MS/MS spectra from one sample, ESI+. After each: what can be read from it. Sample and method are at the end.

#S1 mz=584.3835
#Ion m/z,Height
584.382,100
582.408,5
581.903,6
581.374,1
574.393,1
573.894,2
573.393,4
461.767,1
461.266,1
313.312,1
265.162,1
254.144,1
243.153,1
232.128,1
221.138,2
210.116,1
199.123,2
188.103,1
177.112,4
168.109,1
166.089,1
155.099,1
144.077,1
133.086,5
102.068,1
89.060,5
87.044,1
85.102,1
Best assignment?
Low-mass fragments fit 133.086 C6H13O3+, 87.044 C4H7O2+. Formula: undetermined. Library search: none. RT 7.4 min.

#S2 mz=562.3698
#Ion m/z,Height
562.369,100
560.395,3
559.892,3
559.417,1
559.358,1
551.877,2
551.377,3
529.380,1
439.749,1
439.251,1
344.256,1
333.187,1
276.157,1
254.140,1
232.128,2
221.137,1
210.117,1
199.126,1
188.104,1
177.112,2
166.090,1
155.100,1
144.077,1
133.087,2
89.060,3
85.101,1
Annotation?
Low-mass fragments fit 89.060 C4H9O2+, 85.101 C6H13+. Formula: undetermined. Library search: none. RT 7.5 min.

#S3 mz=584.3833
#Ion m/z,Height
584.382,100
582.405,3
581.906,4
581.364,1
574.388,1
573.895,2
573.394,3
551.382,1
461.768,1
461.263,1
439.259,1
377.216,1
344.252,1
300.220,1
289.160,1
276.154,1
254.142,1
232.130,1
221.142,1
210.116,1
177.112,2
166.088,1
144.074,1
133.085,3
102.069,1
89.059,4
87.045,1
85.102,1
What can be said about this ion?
Low-mass fragments fit 89.059 C4H9O2+, 85.102 C6H13+. Formula: undetermined. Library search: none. RT 7.5 min.

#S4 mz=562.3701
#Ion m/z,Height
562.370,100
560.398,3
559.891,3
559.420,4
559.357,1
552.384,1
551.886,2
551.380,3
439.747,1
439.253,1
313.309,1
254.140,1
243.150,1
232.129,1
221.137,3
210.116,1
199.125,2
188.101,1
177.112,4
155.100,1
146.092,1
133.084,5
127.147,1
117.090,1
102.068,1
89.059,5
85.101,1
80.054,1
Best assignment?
Low-mass fragments fit 146.092 C5H12N3O2+, 127.147 C9H19+, 89.059 C4H9O2+, 85.101 C6H13+. Formula: undetermined. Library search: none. RT 7.5 min.

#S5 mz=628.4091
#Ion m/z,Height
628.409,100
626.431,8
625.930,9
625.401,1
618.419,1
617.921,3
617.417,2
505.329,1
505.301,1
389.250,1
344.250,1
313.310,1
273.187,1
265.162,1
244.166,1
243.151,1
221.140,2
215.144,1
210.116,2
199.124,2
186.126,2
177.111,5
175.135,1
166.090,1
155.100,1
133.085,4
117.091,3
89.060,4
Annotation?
Best ion formula, uncertain: C30H62NO10S+. This scan alone may not settle the call. RT 7.4 min.

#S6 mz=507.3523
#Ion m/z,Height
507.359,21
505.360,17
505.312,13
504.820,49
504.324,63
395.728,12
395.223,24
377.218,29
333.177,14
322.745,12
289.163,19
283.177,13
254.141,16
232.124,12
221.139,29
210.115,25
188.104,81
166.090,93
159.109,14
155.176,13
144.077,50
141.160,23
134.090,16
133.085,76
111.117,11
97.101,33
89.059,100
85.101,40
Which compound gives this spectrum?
Low-mass fragments fit 97.101 C7H13+, 89.059 C4H9O2+, 85.101 C6H13+. Formula: undetermined. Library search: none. RT 7.5 min.

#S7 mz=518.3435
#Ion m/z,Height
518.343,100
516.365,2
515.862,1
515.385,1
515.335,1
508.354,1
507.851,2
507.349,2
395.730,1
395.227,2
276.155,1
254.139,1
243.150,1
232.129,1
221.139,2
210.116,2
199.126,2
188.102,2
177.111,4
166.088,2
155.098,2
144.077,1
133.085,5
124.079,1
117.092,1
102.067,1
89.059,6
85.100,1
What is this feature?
Low-mass fragments fit 89.059 C4H9O2+, 85.100 C6H13+. Formula: undetermined. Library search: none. RT 7.5 min.

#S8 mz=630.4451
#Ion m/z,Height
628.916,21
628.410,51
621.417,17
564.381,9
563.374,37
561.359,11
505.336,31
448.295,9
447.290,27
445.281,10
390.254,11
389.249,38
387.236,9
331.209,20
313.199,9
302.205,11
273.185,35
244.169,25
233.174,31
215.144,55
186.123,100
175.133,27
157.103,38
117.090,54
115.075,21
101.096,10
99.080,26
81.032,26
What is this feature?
Low-mass fragments fit 101.096 C6H13O+, 99.080 C6H11O+. Formula: undetermined. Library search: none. RT 7.5 min.

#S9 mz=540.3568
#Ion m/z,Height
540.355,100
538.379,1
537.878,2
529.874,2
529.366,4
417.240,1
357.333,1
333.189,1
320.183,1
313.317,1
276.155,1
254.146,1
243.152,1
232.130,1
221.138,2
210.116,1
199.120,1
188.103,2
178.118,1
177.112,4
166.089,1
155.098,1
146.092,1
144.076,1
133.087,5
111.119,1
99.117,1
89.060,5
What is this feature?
Low-mass fragments fit 146.092 C5H12N3O2+, 144.076 C5H10N3O2+, 99.117 C7H15+. Formula: undetermined. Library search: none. RT 7.5 min.

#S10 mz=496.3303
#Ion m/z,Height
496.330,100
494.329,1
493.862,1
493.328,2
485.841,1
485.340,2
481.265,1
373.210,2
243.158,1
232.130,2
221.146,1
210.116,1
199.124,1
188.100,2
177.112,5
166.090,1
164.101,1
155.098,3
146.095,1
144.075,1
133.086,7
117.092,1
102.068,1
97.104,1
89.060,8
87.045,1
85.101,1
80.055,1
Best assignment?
Low-mass fragments fit 133.086 C6H13O3+, 89.060 C4H9O2+, 85.101 C6H13+. Formula: undetermined. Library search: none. RT 7.5 min.

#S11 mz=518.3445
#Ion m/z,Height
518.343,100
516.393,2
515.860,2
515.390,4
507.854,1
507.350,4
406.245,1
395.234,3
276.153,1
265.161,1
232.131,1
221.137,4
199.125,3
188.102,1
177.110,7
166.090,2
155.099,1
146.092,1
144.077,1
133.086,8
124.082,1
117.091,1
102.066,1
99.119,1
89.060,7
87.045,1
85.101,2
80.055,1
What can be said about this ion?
Low-mass fragments fit 146.092 C5H12N3O2+, 133.086 C6H13O3+, 117.091 C6H13O2+, 102.066 C3H8N3O+, 89.060 C4H9O2+, 85.101 C6H13+. Formula: undetermined. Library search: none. RT 7.5 min.

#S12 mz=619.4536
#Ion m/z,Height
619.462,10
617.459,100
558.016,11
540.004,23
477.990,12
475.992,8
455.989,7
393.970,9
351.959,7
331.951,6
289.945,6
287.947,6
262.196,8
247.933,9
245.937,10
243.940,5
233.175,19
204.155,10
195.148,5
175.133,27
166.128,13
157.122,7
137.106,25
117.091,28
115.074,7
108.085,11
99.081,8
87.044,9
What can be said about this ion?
Low-mass fragments fit 157.122 C9H17O2+, 137.106 C8H13N2+, 117.091 C6H13O2+, 99.081 C6H11O+, 87.044 C4H7O2+. Formula: undetermined. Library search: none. RT 7.5 min.

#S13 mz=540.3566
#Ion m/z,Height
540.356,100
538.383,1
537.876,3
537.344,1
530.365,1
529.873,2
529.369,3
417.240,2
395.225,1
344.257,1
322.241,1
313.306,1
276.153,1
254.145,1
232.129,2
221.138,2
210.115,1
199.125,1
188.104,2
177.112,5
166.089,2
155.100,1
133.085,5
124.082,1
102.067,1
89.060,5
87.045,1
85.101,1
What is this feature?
Low-mass fragments fit 89.060 C4H9O2+, 87.045 C4H7O2+, 85.101 C6H13+. Formula: undetermined. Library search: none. RT 7.5 min.

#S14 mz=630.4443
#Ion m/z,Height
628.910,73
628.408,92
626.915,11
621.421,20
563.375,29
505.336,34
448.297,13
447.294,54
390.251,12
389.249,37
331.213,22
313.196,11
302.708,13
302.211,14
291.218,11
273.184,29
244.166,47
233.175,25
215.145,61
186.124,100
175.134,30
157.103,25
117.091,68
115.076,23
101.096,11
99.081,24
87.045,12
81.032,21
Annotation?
Low-mass fragments fit 117.091 C6H13O2+, 101.096 C6H13O+. Formula: undetermined. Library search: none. RT 7.5 min.

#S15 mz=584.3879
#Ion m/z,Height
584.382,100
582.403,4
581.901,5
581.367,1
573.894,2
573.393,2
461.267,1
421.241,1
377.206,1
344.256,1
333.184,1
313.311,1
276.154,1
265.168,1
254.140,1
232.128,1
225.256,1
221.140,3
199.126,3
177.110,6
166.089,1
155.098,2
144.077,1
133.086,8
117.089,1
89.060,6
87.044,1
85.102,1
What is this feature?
Low-mass fragments fit 133.086 C6H13O3+, 89.060 C4H9O2+, 87.044 C4H7O2+. Formula: undetermined. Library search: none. RT 7.4 min.

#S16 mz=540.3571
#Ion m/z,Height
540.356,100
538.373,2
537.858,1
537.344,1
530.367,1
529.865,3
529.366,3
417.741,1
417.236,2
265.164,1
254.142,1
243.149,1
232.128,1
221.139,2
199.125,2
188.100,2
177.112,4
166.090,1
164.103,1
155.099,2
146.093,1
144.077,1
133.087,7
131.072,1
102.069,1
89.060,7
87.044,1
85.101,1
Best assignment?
Low-mass fragments fit 89.060 C4H9O2+, 87.044 C4H7O2+, 85.101 C6H13+. Formula: undetermined. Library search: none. RT 7.5 min.

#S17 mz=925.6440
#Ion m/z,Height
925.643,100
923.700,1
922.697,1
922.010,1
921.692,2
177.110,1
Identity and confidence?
Best ion formula, uncertain: C46H94NaO16+. Another ion of the same compound would help confirm this. RT 7.5 min.

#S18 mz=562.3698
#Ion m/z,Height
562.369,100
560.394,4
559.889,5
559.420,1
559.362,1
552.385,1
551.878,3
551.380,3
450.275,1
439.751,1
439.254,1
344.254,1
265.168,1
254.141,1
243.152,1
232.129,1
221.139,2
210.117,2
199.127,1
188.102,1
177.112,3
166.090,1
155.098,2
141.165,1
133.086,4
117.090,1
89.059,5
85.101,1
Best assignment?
Low-mass fragments fit 133.086 C6H13O3+, 89.059 C4H9O2+, 85.101 C6H13+. Formula: undetermined. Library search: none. RT 7.5 min.

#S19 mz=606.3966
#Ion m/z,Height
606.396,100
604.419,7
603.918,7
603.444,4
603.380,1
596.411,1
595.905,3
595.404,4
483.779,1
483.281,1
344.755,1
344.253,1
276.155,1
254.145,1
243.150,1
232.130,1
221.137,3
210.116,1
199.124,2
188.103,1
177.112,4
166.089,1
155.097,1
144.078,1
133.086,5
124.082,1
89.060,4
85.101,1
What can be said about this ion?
Low-mass fragments fit 133.086 C6H13O3+, 89.060 C4H9O2+, 85.101 C6H13+. Formula: undetermined. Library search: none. RT 7.4 min.
